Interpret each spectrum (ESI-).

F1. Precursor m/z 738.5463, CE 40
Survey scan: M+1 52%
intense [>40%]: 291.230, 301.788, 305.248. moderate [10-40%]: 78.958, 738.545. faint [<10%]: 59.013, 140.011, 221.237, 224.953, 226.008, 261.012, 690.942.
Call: C42H77NO7P-; most likely C42H78NO7P as [M-H]-. No structure assigned. Class: Glycerophospholipids. This scan alone may not settle the call. (p = 0.90). Observed at 6.5 min.
Peak formulas, by exact mass: 738.545 = precursor | 305.248 = C20H33O2- | 78.958 = O3P- | 59.013 = C2H3O2-

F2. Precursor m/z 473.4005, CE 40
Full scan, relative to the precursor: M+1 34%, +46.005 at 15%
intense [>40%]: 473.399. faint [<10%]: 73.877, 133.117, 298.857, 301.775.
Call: Tentative composition C31H53O3-. Observed at 6.5 min.

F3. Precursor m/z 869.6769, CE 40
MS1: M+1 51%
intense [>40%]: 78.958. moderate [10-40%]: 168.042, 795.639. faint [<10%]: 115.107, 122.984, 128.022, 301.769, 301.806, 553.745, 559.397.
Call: The ion is C49H94N2O8P-. Observed at 6.6 min.

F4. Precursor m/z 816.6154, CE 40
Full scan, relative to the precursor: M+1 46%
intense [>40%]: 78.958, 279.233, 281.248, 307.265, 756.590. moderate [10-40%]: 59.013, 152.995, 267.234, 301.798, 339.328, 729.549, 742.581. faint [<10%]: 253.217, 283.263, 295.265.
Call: Tentative composition C45H87NO9P-. Observed at 6.5 min.

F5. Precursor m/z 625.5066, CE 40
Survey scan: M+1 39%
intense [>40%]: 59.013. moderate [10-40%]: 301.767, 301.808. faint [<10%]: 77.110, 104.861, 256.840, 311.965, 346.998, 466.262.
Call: Tentative composition C37H69O7-. This scan alone may not settle the call. Observed at 6.6 min.

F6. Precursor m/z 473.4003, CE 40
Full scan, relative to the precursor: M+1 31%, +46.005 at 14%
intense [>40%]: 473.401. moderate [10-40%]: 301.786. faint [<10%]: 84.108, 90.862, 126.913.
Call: Tentative composition C31H53O3-. This scan alone may not settle the call. Observed at 6.5 min.

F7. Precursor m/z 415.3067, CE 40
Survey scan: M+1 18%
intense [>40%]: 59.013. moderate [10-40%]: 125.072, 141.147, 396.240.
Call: Tentative composition C23H43O6-. This scan alone may not settle the call. Observed at 6.5 min.

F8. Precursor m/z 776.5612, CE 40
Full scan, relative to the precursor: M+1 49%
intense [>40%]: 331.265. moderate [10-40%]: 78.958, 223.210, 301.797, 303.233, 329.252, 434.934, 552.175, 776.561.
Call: C45H79NO7P-; most likely C45H80NO7P as [M-H]-. No structure assigned. Class: Glycerophospholipids. This scan alone may not settle the call. (p = 0.93). Observed at 6.5 min.
Peak formulas, by exact mass: 776.561 = precursor | 331.265 = C22H35O2- | 303.233 = C20H31O2-

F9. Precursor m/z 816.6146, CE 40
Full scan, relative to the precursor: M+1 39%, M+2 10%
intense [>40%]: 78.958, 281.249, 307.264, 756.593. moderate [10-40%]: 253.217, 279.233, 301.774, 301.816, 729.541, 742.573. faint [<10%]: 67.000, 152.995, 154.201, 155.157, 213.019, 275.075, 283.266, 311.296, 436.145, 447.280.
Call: Tentative composition C45H87NO9P-. (p = 0.65). Observed at 6.4 min.
Peak formulas, by exact mass: 756.593 = C43H83NO7P- (loss of C2H4O2) | 742.573 = C42H81NO7P- (loss of C3H6O2) | 311.296 = C20H39O2- | 307.264 = C20H35O2- | 281.249 = C18H33O2- | 279.233 = C18H31O2- | 253.217 = C16H29O2-

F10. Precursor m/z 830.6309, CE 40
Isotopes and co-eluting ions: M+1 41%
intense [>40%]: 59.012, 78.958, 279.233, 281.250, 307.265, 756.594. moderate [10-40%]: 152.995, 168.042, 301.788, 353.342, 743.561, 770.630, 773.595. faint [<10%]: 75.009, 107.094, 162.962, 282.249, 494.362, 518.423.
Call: The ion is C46H89NO9P-. Observed at 6.5 min.

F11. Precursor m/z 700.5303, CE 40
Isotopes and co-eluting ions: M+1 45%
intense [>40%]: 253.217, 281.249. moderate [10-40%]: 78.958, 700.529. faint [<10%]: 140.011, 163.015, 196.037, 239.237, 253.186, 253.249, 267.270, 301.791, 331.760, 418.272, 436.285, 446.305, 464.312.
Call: C39H75NO7P-; most likely C39H76NO7P as [M-H]-. No structure assigned. This scan alone may not settle the call. (p = 0.76). Observed at 6.5 min.
Peak formulas, by exact mass: 700.529 = precursor | 281.249 = C18H33O2- | 253.217 = C16H29O2- | 140.011 = C2H7NO4P-

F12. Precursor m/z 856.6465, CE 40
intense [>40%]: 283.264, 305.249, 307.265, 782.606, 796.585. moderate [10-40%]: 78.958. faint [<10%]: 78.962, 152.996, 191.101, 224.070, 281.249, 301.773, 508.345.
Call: C48H91NO9P-; most likely C46H88NO7P as [M+CH3COO]-. No structure assigned. Class: Glycerophospholipids. This scan alone may not settle the call. (p = 0.90) The spectrum may be mixed. Observed at 6.4 min.
Peak formulas, by exact mass: 796.585 = C45H83NO8P- (loss of C3H8O) | 782.606 = C45H85NO7P- (loss of C3H6O2) | 307.265 = C20H35O2- | 305.249 = C20H33O2- | 283.264 = C18H35O2- | 281.249 = C18H33O2- | 152.996 = C3H6O5P-

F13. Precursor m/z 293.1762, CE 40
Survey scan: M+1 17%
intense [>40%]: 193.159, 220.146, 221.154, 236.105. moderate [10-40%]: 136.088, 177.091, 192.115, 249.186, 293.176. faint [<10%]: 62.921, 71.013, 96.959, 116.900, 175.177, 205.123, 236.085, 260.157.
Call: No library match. Formula: undetermined. Losses from the precursor: CO2 to 249.186. Observed at 6.4 min.

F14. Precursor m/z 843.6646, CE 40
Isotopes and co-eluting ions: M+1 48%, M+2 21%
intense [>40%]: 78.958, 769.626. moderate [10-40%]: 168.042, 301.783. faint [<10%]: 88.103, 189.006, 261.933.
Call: Tentative composition C47H92N2O8P-. Observed at 6.6 min.

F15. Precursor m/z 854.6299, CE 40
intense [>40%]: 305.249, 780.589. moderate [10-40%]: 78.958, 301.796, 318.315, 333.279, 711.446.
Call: C48H89NO9P-; most likely C46H86NO7P as [M+CH3COO]-. No structure assigned. (p = 0.89). Observed at 6.5 min.
Peak formulas, by exact mass: 780.589 = C45H83NO7P- (loss of C3H6O2) | 333.279 = C22H37O2- | 305.249 = C20H33O2-

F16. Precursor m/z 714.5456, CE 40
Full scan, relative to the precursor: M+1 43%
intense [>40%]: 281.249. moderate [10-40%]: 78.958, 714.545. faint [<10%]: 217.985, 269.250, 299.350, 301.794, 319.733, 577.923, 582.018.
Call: C40H77NO7P-; most likely C40H78NO7P as [M-H]-. No structure assigned. Class: Glycerophospholipids. This scan alone may not settle the call. (p = 0.82). Observed at 6.6 min.
Peak formulas, by exact mass: 714.545 = precursor | 281.249 = C18H33O2- | 78.958 = O3P-

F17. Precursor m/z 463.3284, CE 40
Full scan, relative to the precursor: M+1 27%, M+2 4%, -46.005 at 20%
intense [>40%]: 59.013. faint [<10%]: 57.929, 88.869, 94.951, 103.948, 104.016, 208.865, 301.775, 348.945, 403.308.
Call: Tentative composition C24H47O8-. This scan alone may not settle the call. Observed at 6.4 min.

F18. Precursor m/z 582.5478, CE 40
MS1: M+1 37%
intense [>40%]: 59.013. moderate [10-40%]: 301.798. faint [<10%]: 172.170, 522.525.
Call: The ion is C36H72NO4-. Observed at 6.6 min.

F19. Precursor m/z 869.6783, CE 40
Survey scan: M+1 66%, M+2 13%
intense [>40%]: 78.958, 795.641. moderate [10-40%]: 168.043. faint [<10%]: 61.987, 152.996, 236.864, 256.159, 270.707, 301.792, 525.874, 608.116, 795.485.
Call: The ion is C49H94N2O8P-. Observed at 6.5 min.

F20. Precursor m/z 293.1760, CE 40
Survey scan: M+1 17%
intense [>40%]: 193.159, 220.146, 221.154, 236.105, 293.176. moderate [10-40%]: 96.959, 136.088, 192.115, 249.185. faint [<10%]: 71.013, 79.957, 125.906, 177.092, 205.123, 221.177, 236.130, 237.013.
Call: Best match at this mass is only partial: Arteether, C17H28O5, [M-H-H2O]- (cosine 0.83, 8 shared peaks). Candidate ion formulas, none certain: C17H25O4- 0.90. Under C17H25O4-: fragments: 249.185 C16H25O2-, 221.154 C14H21O2-, 205.123 C13H17O2-, 193.159 C13H21O-, 177.092 C11H13O2-, 71.013 C3H3O2-. Losses from the precursor: CO2 to 249.185. Observed at 6.5 min.

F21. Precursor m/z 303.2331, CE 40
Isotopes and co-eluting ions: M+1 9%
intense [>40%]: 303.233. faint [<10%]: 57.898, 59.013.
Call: The ion is C20H31O2-. This scan alone may not settle the call. Observed at 6.6 min.

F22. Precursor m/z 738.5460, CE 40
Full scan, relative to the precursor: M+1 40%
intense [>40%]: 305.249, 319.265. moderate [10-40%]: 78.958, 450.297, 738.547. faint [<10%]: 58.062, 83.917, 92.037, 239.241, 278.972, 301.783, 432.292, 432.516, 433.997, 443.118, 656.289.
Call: A weak lead: PC O-34:4, C42H78NO7P, [M-H]-. This scan alone may not settle the call. (p = 0.69). Observed at 6.4 min.
Peak formulas, by exact mass: 738.547 = precursor | 319.265 = C21H35O2- | 305.249 = C20H33O2-

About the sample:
Organism: Homo sapiens
Mass spectrometer: Thermo Q Exactive HF hybrid Orbitrap
Time: 4 days
Treatment: mock infection (DMEM only)
Strain: A549
Material: A549 cells
Project: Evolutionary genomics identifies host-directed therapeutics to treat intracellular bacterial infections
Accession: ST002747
